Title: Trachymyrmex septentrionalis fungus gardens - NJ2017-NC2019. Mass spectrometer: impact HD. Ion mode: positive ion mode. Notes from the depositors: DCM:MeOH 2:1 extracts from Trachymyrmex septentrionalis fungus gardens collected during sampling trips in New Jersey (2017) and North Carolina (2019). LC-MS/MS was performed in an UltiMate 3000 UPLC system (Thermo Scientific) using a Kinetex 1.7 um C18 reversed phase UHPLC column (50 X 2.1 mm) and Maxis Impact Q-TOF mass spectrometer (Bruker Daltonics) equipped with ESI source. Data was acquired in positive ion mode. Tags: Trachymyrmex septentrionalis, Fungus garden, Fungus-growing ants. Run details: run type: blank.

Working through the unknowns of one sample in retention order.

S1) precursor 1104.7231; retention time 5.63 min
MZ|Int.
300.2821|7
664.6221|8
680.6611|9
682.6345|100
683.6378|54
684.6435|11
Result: Tentatively MIPC-D (C24), CCCCCCCCCCCCCCCCCCCCCC(O)C(O)C(=O)NC(COP(=O)(O)OC1C(O)C(O)C(O)C(O)C1OC1OC(CO)C(O)C(O)C1O)C(O)C(O)CCCCCCCCCCCCCC or a related isomer (C54H106NO19P, [M+H]+). (p = 0.52).
Annotated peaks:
m/z 664.6221 C42H82NO4+
m/z 682.6345 C42H84NO5+
Possible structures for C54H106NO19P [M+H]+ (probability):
MIPC-D (C24), CCCCCCCCCCCCCCCCCCCCCC(O)C(O)C(=O)NC(COP(=O)(O)OC1C(O)C(O)C(O)C(O)C1OC1OC(CO)C(O)C(O)C1O)C(O)C(O)CCCCCCCCCCCCCC 16%
something else 84%

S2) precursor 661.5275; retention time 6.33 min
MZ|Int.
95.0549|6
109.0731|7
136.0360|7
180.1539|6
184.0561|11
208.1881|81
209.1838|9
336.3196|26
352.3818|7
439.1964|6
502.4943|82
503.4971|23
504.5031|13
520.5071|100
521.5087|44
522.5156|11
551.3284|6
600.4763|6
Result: Composition C36H74N2O6P+; not identified further.

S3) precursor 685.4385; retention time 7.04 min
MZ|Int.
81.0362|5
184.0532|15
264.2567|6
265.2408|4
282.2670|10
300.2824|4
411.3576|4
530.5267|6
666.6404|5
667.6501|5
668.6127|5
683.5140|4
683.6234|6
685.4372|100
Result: Ion formula probably C42H63NaO4P+. This ion alone may not settle the call.

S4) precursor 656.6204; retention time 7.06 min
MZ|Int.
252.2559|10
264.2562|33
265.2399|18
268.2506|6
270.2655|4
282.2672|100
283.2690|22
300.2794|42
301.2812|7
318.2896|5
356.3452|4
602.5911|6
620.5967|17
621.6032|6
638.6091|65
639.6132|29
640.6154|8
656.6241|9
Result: Ion formula probably C40H82NO5+.

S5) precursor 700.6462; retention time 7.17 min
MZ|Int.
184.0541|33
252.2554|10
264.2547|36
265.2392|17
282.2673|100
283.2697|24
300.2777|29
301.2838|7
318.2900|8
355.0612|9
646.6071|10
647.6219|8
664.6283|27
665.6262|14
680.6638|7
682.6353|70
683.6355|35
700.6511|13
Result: Ion formula probably C42H86NO6+. A better scan would help confirm this. Much of the strong signal is not assigned to this ion.

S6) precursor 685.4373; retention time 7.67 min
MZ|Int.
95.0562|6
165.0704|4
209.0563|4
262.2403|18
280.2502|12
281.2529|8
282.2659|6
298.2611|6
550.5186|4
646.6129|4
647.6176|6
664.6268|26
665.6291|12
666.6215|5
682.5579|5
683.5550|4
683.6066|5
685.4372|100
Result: Ion formula probably C42H63NaO4P+. This ion alone may not settle the call.

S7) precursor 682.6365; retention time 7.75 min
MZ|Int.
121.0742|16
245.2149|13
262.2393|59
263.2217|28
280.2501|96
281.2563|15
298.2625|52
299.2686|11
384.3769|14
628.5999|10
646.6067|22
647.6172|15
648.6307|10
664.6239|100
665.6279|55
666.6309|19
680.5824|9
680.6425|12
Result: [M+H]+ of Cer 42:1;O4, C42H83NO5.

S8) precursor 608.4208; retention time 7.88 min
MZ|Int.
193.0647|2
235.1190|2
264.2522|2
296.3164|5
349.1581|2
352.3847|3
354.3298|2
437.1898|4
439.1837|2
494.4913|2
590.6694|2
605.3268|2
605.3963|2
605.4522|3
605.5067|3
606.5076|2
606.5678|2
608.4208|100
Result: Ion formula probably C36H60NNaO3P+. This ion alone may not settle the call.

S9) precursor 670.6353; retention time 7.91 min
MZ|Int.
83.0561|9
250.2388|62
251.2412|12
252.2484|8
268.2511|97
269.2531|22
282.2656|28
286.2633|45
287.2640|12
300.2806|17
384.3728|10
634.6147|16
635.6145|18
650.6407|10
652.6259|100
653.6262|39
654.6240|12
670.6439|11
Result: Ion formula probably C41H84NO5+. Much of the strong signal is not assigned to this ion.

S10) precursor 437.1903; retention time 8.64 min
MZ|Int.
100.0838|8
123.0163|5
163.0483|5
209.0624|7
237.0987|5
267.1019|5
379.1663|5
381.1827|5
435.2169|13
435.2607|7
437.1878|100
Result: Ion formula probably C25H29N2O3S+. A better scan would help confirm this.

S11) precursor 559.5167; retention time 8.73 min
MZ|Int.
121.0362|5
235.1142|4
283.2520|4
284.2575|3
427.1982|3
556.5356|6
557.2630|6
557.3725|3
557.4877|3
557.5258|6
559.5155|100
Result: Likely inorganic or metal-containing ion. A better scan would help confirm this. (p = 0.68)
